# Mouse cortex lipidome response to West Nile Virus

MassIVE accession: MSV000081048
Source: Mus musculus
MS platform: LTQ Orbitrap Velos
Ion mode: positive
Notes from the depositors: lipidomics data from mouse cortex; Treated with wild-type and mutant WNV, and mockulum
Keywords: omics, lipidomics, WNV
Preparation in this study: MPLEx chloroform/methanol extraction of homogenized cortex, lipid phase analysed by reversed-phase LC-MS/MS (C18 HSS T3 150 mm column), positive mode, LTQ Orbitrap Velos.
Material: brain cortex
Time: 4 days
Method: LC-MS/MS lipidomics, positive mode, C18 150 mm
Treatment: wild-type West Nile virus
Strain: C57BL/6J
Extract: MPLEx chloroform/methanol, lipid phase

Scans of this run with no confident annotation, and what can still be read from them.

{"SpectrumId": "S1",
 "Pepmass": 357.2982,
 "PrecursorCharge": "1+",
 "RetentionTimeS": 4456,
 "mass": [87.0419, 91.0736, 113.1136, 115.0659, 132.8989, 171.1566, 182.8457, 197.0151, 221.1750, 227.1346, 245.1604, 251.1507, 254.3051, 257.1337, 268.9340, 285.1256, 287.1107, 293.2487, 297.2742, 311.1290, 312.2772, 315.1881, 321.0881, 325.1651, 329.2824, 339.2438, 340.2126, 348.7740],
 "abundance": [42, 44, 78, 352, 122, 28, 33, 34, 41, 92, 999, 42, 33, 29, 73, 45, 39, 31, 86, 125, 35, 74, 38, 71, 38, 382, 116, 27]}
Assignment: Ion formula probably C21H41O4+. A better scan would help confirm this. Much of the strong signal is not assigned to this ion.

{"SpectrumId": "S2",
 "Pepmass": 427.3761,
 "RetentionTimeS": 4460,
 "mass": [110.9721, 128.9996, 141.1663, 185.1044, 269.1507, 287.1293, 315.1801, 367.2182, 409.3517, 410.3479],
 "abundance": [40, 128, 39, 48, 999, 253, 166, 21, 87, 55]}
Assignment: Ion formula C26H51O4+; adduct and structure open. A better scan would help confirm this. Much of the strong signal is not assigned to this ion.

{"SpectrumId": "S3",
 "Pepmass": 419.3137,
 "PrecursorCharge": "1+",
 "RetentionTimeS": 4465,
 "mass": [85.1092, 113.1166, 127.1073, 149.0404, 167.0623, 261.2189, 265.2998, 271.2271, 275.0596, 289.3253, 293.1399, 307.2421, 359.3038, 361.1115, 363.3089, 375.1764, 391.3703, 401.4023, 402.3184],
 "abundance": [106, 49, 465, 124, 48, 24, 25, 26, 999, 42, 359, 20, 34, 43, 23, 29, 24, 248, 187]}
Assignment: Ion formula probably C26H43O4+. Much of the strong signal is not assigned to this ion.

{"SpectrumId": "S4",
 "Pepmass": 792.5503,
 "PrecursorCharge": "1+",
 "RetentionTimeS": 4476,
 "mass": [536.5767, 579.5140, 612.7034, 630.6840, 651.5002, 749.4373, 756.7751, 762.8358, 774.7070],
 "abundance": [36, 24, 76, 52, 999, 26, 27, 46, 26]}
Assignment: Ion formula probably C45H79NO8P+. A better scan would help confirm this.
Peak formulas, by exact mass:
  651.5002: C42H67O5+

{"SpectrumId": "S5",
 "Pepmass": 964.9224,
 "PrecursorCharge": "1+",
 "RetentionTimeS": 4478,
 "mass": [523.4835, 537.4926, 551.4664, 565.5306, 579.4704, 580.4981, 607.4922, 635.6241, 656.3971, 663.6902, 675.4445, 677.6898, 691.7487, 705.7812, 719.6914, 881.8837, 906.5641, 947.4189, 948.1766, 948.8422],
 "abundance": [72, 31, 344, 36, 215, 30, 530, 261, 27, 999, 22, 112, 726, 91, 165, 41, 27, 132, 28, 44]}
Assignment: Ion formula probably C61H122NO6+.

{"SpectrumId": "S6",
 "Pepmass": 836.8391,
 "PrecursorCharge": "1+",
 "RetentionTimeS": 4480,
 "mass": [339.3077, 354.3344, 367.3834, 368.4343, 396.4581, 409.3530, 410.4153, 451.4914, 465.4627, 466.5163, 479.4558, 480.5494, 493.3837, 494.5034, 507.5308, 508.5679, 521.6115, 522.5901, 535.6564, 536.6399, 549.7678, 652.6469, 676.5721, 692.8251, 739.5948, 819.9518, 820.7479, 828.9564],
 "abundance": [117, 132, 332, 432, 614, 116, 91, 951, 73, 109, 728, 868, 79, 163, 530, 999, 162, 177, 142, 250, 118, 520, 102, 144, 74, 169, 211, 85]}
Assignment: Ion formula probably C54H110NO4+. A better scan would help confirm this.

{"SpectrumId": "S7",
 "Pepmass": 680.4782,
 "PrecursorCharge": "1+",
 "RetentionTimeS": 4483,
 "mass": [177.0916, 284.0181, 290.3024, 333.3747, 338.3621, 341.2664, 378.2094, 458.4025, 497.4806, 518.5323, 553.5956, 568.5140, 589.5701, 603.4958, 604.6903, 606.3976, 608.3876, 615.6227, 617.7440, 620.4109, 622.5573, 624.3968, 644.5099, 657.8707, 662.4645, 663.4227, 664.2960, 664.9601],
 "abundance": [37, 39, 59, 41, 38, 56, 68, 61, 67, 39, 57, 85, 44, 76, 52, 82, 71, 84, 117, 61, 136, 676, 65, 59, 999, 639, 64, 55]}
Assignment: Ion formula probably C42H67NO4P+. Another ion of the same compound would help confirm this.

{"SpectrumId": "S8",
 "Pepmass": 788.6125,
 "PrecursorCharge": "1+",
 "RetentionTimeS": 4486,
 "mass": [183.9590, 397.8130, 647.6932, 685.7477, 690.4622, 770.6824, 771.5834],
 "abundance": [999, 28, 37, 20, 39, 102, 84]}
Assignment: Ion formula probably C44H87NO8P+. A better scan would help confirm this.

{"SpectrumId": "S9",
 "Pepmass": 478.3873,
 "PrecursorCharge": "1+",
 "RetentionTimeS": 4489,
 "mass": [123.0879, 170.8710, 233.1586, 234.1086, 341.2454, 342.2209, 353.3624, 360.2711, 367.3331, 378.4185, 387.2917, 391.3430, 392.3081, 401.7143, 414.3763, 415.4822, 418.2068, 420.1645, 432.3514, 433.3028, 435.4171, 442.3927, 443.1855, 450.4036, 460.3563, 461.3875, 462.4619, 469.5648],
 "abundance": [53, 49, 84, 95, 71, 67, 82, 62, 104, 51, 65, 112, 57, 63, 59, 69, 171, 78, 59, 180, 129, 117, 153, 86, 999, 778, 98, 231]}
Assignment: Ion formula probably C29H52NO4+.
Peak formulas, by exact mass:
  391.3430: C25H45NO2+•
  460.3563: C29H48O4+•
  461.3875: C29H51NO3+•

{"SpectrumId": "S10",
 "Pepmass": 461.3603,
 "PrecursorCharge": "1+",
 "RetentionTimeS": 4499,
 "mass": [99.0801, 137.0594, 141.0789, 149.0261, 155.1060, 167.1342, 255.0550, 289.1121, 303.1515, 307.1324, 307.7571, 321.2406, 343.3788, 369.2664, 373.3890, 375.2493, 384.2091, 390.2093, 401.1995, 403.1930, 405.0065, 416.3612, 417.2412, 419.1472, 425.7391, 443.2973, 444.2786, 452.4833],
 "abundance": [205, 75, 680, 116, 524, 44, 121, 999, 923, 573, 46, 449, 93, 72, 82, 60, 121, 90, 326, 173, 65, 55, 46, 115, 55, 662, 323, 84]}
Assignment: Ion formula probably C29H49O4+. A better scan would help confirm this. Much of the strong signal is not assigned to this ion.

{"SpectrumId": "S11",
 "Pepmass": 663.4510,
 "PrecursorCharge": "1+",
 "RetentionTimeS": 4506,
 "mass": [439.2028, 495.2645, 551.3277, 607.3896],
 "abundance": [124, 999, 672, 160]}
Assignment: [M+H]+ of C42H63O4P, probably Tris(2,4-di-tert-butylphenyl)phosphate, CC(C)(C)c1ccc(OP(=O)(Oc2ccc(C(C)(C)C)cc2C(C)(C)C)Oc2ccc(C(C)(C)C)cc2C(C)(C)C)c(C(C)(C)C)c1. Likely class: Organic phosphoric acids and derivatives.
Possible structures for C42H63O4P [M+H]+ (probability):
  Tris(2,4-di-tert-butylphenyl)phosphate, CC(C)(C)c1ccc(OP(=O)(Oc2ccc(C(C)(C)C)cc2C(C)(C)C)Oc2ccc(C(C)(C)C)cc2C(C)(C)C)c(C(C)(C)C)c1 80%
  tris(3,5-ditert-butylphenyl) phosphate, CC(C)(C)c1cc(OP(=O)(Oc2cc(C(C)(C)C)cc(C(C)(C)C)c2)Oc2cc(C(C)(C)C)cc(C(C)(C)C)c2)cc(C(C)(C)C)c1 4%
  other 16%
Peak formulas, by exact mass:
  439.2028: C26H32O4P+
  495.2645: C30H40O4P+
  551.3277: C34H48O4P+
  607.3896: C38H56O4P+

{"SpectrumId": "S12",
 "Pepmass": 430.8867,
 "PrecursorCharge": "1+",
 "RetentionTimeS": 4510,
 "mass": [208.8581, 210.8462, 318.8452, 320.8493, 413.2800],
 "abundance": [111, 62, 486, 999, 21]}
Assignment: Reads as inorganic or metal-containing ion. A better scan would help confirm this.

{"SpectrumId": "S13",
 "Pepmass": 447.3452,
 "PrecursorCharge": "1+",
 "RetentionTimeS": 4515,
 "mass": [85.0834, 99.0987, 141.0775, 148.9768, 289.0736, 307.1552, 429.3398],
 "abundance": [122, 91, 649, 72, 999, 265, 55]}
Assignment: Ion formula probably C28H47O4+. A better scan would help confirm this. Much of the strong signal is not assigned to this ion.

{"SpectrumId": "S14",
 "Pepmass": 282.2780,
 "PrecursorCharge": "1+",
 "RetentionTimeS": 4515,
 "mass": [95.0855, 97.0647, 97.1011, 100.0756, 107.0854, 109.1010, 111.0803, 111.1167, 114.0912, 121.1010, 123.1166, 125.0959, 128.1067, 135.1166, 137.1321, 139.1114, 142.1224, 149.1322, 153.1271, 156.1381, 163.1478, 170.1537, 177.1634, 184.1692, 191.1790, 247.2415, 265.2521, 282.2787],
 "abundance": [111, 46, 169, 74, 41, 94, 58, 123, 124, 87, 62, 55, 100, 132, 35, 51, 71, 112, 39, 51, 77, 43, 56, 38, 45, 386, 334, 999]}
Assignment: A weak lead: FA 18:1 amide, C18H35NO, [M+H]+.
Peak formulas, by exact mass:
  95.0855: C7H11+
  97.0647: C6H9O+
  97.1011: C7H13+
  100.0756: C5H10NO+
  107.0854: C8H11+
  109.1010: C8H13+
  111.0803: C7H11O+
  111.1167: C8H15+
  114.0912: C6H12NO+
  121.1010: C9H13+
  123.1166: C9H15+
  125.0959: C8H13O+
  128.1067: C7H14NO+
  135.1166: C10H15+
  137.1321: C10H17+
  139.1114: C9H15O+
  142.1224: C8H16NO+
  149.1322: C11H17+
  153.1271: C10H17O+
  156.1381: C9H18NO+
  170.1537: C10H20NO+
  184.1692: C11H22NO+
  247.2415: C18H31+
  265.2521: C18H33O+
  282.2787: C18H36NO+ precursor

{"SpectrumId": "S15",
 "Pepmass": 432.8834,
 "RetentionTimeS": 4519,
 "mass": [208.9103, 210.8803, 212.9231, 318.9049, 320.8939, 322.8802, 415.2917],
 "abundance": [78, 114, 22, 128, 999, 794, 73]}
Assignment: Reads as inorganic or metal-containing ion. A better scan would help confirm this.

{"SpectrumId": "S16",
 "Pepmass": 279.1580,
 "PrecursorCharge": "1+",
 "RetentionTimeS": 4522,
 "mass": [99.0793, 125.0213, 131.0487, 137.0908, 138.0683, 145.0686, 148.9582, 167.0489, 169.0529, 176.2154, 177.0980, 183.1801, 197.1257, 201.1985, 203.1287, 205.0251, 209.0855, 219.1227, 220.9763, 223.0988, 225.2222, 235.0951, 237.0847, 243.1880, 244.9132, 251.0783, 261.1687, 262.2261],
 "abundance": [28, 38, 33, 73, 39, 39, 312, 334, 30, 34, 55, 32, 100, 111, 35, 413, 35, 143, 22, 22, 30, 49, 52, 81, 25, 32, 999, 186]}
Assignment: Ion formula C16H23O4+; adduct and structure open. A better scan would help confirm this. Much of the strong signal is not assigned to this ion.

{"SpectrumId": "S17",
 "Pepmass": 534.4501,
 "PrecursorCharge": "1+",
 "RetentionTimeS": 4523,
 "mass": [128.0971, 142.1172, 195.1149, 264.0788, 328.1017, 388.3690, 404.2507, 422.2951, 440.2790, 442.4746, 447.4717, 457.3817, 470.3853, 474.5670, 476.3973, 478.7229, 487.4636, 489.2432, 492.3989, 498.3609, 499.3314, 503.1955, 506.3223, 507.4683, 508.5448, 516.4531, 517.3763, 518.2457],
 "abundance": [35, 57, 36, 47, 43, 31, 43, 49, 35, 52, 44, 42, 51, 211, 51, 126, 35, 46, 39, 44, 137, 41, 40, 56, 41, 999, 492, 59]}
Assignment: Ion formula probably C33H60NO4+. A better scan would help confirm this. Much of the strong signal is not assigned to this ion.

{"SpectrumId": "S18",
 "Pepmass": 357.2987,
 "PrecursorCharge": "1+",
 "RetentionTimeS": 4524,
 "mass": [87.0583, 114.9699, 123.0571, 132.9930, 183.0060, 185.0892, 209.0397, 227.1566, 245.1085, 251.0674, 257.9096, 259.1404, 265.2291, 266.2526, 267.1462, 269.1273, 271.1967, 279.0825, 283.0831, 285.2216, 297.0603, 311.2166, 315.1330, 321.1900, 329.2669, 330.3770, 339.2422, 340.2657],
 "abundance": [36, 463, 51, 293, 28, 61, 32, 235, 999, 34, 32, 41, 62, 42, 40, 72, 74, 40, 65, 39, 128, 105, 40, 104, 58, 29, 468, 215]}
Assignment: Ion formula C21H41O4+; adduct and structure open. A better scan would help confirm this. Much of the strong signal is not assigned to this ion.

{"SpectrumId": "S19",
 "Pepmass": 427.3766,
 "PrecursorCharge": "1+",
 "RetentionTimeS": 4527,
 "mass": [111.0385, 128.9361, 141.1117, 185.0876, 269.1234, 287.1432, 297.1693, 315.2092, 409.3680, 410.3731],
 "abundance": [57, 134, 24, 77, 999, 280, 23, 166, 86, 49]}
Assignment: Ion formula probably C26H51O4+. Much of the strong signal is not assigned to this ion.
